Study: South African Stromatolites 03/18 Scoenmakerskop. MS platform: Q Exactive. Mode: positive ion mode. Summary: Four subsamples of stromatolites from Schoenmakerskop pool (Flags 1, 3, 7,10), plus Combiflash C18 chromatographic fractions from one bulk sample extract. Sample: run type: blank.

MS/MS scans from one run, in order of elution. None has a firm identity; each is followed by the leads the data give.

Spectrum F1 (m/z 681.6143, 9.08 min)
peak(83.0858, 4) "C6H11+"; peak(101.0712, 5) "C4H9N2O+"; peak(115.0864, 14) "C5H11N2O+"; peak(116.0708, 16) "C5H10NO2+"; peak(324.2535, 20) "C19H34NO3+"; peak(338.2698, 6) "C20H36NO3+"; peak(352.2857, 9) "C21H38NO3+"; peak(366.3014, 13) "C22H40NO3+"; peak(380.3163, 7) "C23H42NO3+"; peak(681.6146, 100) "C41H81N2O5+ (precursor)"
Call: Ion C41H81N2O5+, likely [M+H]+ of C41H80N2O5; structure open. Likely class: Carboxylic acids and derivatives.
Ranked candidates for C41H80N2O5 [M+H]+: 0.04 CCCCCCCCCCCCCCCCCCC(=O)OC(CCCCCCCC)CCCCCCCC(=O)NC(CCCN)C(=O)O | 0.03 CCCCCCCCCCCCCCCCCCCCC(=O)OC(CCCCCCC)CCCCCCC(=O)NC(CCCN)C(=O)O | 0.03 CCCCCCCCCCCCCCCCCC(=O)OC(CCCCCCCCC)CCCCCCCC(=O)NC(CCCN)C(=O)O | 0.90 something else

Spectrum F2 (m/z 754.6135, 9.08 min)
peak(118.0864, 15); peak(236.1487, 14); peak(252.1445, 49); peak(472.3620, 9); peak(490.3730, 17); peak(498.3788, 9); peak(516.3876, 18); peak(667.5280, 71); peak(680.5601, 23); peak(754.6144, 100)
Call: Low-mass fragments fit 118.0864 C5H12NO2+. No confident formula. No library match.

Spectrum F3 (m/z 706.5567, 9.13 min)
peak(113.0598, 7) "C6H9O2+"; peak(184.0736, 21); peak(377.2666, 9); peak(551.5014, 7); peak(565.5166, 4); peak(619.4902, 100); peak(632.5214, 23); peak(706.5571, 68) "C40H77NNaO7+ (precursor)"
Call: Best ion formula, uncertain: C40H77NNaO7+.

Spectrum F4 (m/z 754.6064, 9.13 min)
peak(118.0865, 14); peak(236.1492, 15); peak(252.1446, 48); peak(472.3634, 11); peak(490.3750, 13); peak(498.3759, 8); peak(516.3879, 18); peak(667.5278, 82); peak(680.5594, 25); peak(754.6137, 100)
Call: Low-mass fragments fit 118.0865 C5H12NO2+. No confident formula. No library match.

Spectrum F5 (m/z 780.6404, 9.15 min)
peak(100.0757, 4) "C5H10NO+"; peak(118.0864, 20) "C5H12NO2+"; peak(184.0738, 4); peak(236.1495, 9) "C10H22NO5+"; peak(252.1445, 67) "C10H22NO6+"; peak(436.3761, 4) "C27H50NO3+"; peak(454.3898, 6) "C27H52NO4+"; peak(498.3795, 26) "C28H52NO6+"; peak(516.3898, 51) "C28H54NO7+"; peak(780.6381, 100) "C46H86NO8+ (precursor)"
Call: Best ion formula, uncertain: C46H86NO8+.

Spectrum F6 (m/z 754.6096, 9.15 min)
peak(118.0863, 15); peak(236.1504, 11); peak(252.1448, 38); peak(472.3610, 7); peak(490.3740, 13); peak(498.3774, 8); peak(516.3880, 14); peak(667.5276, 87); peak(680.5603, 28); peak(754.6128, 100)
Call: Low-mass fragments fit 118.0863 C5H12NO2+. No confident formula. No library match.

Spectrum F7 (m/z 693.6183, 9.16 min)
peak(83.0857, 5) "C6H11+"; peak(97.1013, 5) "C7H13+"; peak(115.0868, 25) "C5H11N2O+"; peak(116.0708, 21) "C5H10NO2+"; peak(352.2852, 40) "C21H38NO3+"; peak(379.3342, 5); peak(380.3177, 4) "C23H42NO3+"; peak(411.3580, 7) "C24H47N2O3+"; peak(552.5095, 5); peak(693.6148, 100) "C42H81N2O5+ (precursor)"
Call: Ion C42H81N2O5+, likely [M+H]+ of C42H80N2O5; structure open. Likely class: Carboxylic acids and derivatives.
Ranked candidates for C42H80N2O5 [M+H]+: 0.06 CCCCCCCCC=CCCCCCCCC(=O)OC(CCCCCCCCCC)CCCCCCCC(=O)NC(CCCN)C(=O)O | 0.06 CCCCCCCCCCCCCCCC(CC(=O)NC(CCCN)C(=O)O)OC(=O)CCCCCCCCCC1CC1CCCCCC | 0.04 CCCCCCCCCC=CCCCCCCCC(=O)OC(CCCCCCCCC)CCCCCCCC(=O)NC(CCCN)C(=O)O | 0.84 something else

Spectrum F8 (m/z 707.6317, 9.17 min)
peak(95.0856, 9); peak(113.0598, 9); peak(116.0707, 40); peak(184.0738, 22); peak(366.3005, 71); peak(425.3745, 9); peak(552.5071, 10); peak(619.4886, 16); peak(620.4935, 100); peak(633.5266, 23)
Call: Low-mass fragments fit 116.0707 C5H10NO2+, 95.0856 C7H11+. No confident formula. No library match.

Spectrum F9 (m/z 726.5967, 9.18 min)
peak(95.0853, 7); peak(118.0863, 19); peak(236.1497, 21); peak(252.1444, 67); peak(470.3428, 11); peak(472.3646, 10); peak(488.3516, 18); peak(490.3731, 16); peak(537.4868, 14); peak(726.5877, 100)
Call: Low-mass fragments fit 118.0863 C5H12NO2+, 95.0853 C7H11+. No confident formula. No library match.

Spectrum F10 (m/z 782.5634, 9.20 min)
peak(86.0966, 22) "C5H12N+"; peak(118.0865, 7) "C5H12NO2+"; peak(146.9818, 35) "C2H5NaO4P+"; peak(184.0735, 100); peak(252.1445, 16); peak(518.3986, 7); peak(577.5179, 7); peak(599.4994, 15); peak(695.5223, 31); peak(723.4957, 13) "C39H73NaO8P+ loss of C3H9N"
Call: Best ion formula, uncertain: C42H82NNaO8P+. Another ion of the same compound would help confirm this.

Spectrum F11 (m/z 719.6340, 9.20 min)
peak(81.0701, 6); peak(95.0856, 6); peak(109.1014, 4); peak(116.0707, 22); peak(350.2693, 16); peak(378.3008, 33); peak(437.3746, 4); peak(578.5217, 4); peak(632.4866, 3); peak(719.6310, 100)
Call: Low-mass fragments fit 116.0707 C5H10NO2+, 109.1014 C8H13+, 95.0856 C7H11+, 81.0701 C6H9+. Candidate ion formulas, none certain: C44H83N2O5+ 0.10. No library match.

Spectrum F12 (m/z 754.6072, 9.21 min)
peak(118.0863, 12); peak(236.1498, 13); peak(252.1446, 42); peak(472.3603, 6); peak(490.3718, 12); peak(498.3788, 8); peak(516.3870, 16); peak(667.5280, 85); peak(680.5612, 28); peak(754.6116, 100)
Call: Low-mass fragments fit 118.0863 C5H12NO2+. No confident formula. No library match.

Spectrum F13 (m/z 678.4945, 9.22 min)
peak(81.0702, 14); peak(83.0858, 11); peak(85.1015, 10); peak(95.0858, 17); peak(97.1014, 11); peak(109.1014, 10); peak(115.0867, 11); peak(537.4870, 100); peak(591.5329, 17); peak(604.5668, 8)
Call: Low-mass fragments fit 115.0867 C5H11N2O+, 109.1014 C8H13+, 97.1014 C7H13+, 95.0858 C7H11+, 85.1015 C6H13+, 83.0858 C6H11+, 81.0702 C6H9+. No confident formula. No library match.

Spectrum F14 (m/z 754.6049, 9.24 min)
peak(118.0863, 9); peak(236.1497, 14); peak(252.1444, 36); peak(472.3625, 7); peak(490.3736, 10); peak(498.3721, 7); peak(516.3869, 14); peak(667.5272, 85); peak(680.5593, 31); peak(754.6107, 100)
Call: Low-mass fragments fit 118.0863 C5H12NO2+. No confident formula. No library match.

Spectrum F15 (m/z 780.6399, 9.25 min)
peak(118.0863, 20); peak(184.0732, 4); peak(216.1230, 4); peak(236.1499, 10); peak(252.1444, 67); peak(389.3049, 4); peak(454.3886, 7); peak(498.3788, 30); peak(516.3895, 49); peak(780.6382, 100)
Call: Low-mass fragments fit 118.0863 C5H12NO2+. No confident formula. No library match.

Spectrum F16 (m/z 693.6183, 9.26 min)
peak(81.0701, 5) "C6H9+"; peak(83.0856, 6) "C6H11+"; peak(97.1012, 5) "C7H13+"; peak(115.0867, 32) "C5H11N2O+"; peak(116.0708, 20) "C5H10NO2+"; peak(352.2847, 38) "C21H38NO3+"; peak(379.3329, 6) "C23H43N2O2+"; peak(397.3440, 6) "C23H45N2O3+"; peak(411.3584, 7) "C24H47N2O3+"; peak(693.6140, 100) "C42H81N2O5+ (precursor)"
Call: Ion C42H81N2O5+, likely [M+H]+ of C42H80N2O5; structure open. Likely class: Carboxylic acids and derivatives.
Ranked candidates for C42H80N2O5 [M+H]+: 0.06 CCCCCCCCC=CCCCCCCCC(=O)OC(CCCCCCCCCC)CCCCCCCC(=O)NC(CCCN)C(=O)O | 0.06 CCCCCCCCCCCCCCCC(CC(=O)NC(CCCN)C(=O)O)OC(=O)CCCCCCCCCC1CC1CCCCCC | 0.04 CCCCCCCCCC=CCCCCCCCC(=O)OC(CCCCCCCCC)CCCCCCCC(=O)NC(CCCN)C(=O)O | 0.84 something else

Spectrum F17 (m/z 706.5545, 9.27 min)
peak(113.0596, 6) "C6H9O2+"; peak(184.0734, 18); peak(355.2859, 5) "C21H39O4+"; peak(377.2672, 7); peak(551.4985, 9) "C33H68NaO4+ loss of C7H9NO3"; peak(565.5146, 7) "C34H70NaO4+ loss of C6H7NO3"; peak(619.4899, 100); peak(632.5202, 23) "C37H71NNaO5+ loss of C3H6O2"; peak(706.5562, 59) "C40H77NNaO7+ (precursor)"
Call: Best ion formula, uncertain: C40H77NNaO7+.

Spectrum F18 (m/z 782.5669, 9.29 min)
peak(86.0966, 26) "C5H12N+"; peak(95.0856, 7) "C7H11+"; peak(146.9818, 50); peak(184.0735, 100) "C5H15NO4P+"; peak(252.1438, 18); peak(517.3936, 7); peak(518.3991, 8) "C28H57NO5P+"; peak(599.5015, 22) "C39H67O4+ loss of C5H14NO4P"; peak(695.5217, 39); peak(723.4920, 16) "C41H72O8P+ loss of C3H9N"
Call: Best ion formula, uncertain: C44H81NO8P+. Likely class: Glycerophospholipids.

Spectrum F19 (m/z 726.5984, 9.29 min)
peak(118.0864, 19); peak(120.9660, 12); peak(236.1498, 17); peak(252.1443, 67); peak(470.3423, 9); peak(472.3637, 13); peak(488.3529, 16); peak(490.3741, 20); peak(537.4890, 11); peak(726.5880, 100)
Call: Low-mass fragments fit 118.0864 C5H12NO2+. No confident formula. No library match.

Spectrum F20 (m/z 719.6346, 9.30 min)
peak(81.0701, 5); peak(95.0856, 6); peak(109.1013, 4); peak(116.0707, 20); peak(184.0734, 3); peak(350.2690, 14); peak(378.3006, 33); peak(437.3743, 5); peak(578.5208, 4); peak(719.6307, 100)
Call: Low-mass fragments fit 116.0707 C5H10NO2+, 109.1013 C8H13+, 95.0856 C7H11+, 81.0701 C6H9+. No confident formula. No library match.

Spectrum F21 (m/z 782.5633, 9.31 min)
peak(86.0966, 25) "C5H12N+"; peak(146.9818, 45) "C2H5NaO4P+"; peak(184.0734, 100); peak(252.1441, 18); peak(518.3986, 8); peak(577.5190, 8); peak(599.5010, 20); peak(695.5225, 41); peak(708.5531, 11) "C38H79NO8P+ loss of C4H3Na"; peak(723.4940, 19) "C39H73NaO8P+ loss of C3H9N"
Call: Best ion formula, uncertain: C42H82NNaO8P+. Another ion of the same compound would help confirm this.

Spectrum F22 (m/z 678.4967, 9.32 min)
peak(81.0701, 17) "C6H9+"; peak(83.0857, 13) "C6H11+"; peak(85.1013, 17) "C6H13+"; peak(95.0857, 24) "C7H11+"; peak(97.1015, 10) "C7H13+"; peak(109.1012, 13) "C8H13+"; peak(115.0867, 10); peak(537.4847, 100) "C34H65O4+ loss of C5H3NO4"; peak(591.5360, 26); peak(604.5644, 11)
Call: Best ion formula, uncertain: C39H68NO8+. A better scan would help confirm this.

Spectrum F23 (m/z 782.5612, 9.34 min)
peak(86.0966, 25) "C5H12N+"; peak(146.9818, 48) "C2H5NaO4P+"; peak(184.0735, 100); peak(252.1441, 16); peak(253.1477, 9); peak(517.3915, 8); peak(577.5177, 8); peak(599.5002, 22); peak(695.5224, 39); peak(723.4916, 18) "C39H73NaO8P+ loss of C3H9N"
Call: Best ion formula, uncertain: C42H82NNaO8P+. Another ion of the same compound would help confirm this.

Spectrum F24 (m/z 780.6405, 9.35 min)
peak(118.0864, 21) "C5H12NO2+"; peak(184.0741, 4); peak(236.1496, 14) "C10H22NO5+"; peak(252.1444, 73) "C10H22NO6+"; peak(389.3060, 5) "C25H41O3+"; peak(436.3792, 4) "C27H50NO3+"; peak(454.3892, 7) "C27H52NO4+"; peak(498.3785, 29) "C28H52NO6+"; peak(516.3892, 49) "C28H54NO7+"; peak(780.6382, 100) "C46H86NO8+ (precursor)"
Call: Best ion formula, uncertain: C46H86NO8+.

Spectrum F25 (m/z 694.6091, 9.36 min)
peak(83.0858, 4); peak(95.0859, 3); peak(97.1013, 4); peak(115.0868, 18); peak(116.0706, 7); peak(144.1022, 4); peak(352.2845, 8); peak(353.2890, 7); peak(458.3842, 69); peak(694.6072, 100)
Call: Low-mass fragments fit 116.0706 C5H10NO2+, 115.0868 C5H11N2O+, 97.1013 C7H13+, 83.0858 C6H11+. No confident formula. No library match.

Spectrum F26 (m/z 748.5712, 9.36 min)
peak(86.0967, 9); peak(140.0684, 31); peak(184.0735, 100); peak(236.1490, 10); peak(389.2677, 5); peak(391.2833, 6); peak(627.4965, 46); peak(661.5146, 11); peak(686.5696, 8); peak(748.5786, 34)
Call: Low-mass fragments fit 86.0967 C5H12N+. Candidate ion formulas, none certain: C42H79NNaO8+ 0.09. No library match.

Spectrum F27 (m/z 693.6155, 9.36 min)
peak(83.0857, 6) "C6H11+"; peak(97.1016, 6) "C7H13+"; peak(115.0867, 51) "C5H11N2O+"; peak(116.0707, 22) "C5H10NO2+"; peak(352.2846, 38) "C21H38NO3+"; peak(379.3327, 10) "C23H43N2O2+"; peak(397.3433, 7) "C23H45N2O3+"; peak(411.3573, 7) "C24H47N2O3+"; peak(552.5121, 5); peak(693.6141, 100) "C42H81N2O5+ (precursor)"
Call: Ion C42H81N2O5+, likely [M+H]+ of C42H80N2O5; structure open. Likely class: Carboxylic acids and derivatives.
Ranked candidates for C42H80N2O5 [M+H]+: 0.06 CCCCCCCCC=CCCCCCCCC(=O)OC(CCCCCCCCCC)CCCCCCCC(=O)NC(CCCN)C(=O)O | 0.06 CCCCCCCCCCCCCCCC(CC(=O)NC(CCCN)C(=O)O)OC(=O)CCCCCCCCCC1CC1CCCCCC | 0.04 CCCCCCCCCC=CCCCCCCCC(=O)OC(CCCCCCCCC)CCCCCCCC(=O)NC(CCCN)C(=O)O | 0.84 something else

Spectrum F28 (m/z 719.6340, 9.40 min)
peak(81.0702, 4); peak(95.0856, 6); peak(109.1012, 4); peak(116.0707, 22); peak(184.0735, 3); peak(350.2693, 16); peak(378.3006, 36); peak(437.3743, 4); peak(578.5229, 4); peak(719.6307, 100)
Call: Low-mass fragments fit 116.0707 C5H10NO2+, 109.1012 C8H13+, 95.0856 C7H11+, 81.0702 C6H9+. Candidate ion formulas, none certain: C44H83N2O5+ 0.09. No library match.

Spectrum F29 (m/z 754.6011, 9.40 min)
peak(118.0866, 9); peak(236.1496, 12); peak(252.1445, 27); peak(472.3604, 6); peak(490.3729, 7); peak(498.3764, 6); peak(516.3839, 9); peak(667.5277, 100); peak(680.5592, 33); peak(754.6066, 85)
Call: Low-mass fragments fit 118.0866 C5H12NO2+. No confident formula. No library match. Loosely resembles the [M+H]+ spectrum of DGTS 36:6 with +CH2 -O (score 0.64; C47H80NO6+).

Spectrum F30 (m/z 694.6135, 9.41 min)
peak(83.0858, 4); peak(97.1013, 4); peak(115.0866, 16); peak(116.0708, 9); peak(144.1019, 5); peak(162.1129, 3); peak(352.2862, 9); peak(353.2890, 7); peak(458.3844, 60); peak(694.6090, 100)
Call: Best ion formula, uncertain: C42H81N2O5+. The selected precursor is its M+1 isotope peak.

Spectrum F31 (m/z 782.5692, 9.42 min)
peak(86.0966, 28) "C5H12N+"; peak(146.9818, 53); peak(184.0734, 100) "C5H15NO4P+"; peak(252.1444, 17); peak(517.3934, 8) "C32H53O5+"; peak(518.3992, 10) "C28H57NO5P+"; peak(577.5204, 11) "C37H69O4+"; peak(599.4999, 26); peak(695.5220, 48); peak(723.4910, 22) "C41H72O8P+ loss of C3H9N"
Call: Best ion formula, uncertain: C44H81NO8P+. Likely class: Glycerophospholipids.

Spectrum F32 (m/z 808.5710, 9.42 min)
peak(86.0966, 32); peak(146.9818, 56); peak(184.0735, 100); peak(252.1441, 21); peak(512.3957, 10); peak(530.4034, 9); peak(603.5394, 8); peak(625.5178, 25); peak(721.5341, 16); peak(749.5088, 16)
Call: Low-mass fragments fit 86.0966 C5H12N+. No confident formula. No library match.

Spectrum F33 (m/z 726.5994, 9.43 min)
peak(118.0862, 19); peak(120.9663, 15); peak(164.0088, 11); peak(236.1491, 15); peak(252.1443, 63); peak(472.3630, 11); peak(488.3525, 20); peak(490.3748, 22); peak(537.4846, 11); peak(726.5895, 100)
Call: Low-mass fragments fit 118.0862 C5H12NO2+. No confident formula. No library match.

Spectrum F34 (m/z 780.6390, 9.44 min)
peak(95.0858, 4) "C7H11+"; peak(100.0758, 4) "C5H10NO+"; peak(118.0862, 18) "C5H12NO2+"; peak(236.1494, 15) "C10H22NO5+"; peak(252.1443, 66) "C10H22NO6+"; peak(389.3051, 4) "C25H41O3+"; peak(454.3886, 6) "C27H52NO4+"; peak(498.3790, 28) "C28H52NO6+"; peak(516.3892, 46) "C28H54NO7+"; peak(780.6388, 100) "C46H86NO8+ (precursor)"
Call: Best ion formula, uncertain: C46H86NO8+.
